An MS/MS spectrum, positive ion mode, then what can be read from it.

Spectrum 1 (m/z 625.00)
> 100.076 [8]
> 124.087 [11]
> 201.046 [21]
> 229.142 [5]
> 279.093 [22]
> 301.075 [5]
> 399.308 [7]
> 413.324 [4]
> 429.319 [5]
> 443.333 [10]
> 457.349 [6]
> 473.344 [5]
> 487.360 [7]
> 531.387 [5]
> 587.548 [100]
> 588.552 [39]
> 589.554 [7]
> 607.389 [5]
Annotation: Likely siloxane background ion. This scan alone may not settle the call. Elutes at 944 s.

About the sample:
Source given for the study: cover crops
Study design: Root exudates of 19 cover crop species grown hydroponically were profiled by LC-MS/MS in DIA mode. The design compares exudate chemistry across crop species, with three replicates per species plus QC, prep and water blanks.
Preparation in this study: Root exudates from hydroponic cultures; Acquity UPLC (T3 column) with Xevo G2-XS Q-TOF, positive mode, DIA acquisition.
Method: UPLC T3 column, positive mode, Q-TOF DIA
Setting: hydroponic
Material: root exudate
Dataset: CoverCrop RootExudates LCMS/MS DIA
Repository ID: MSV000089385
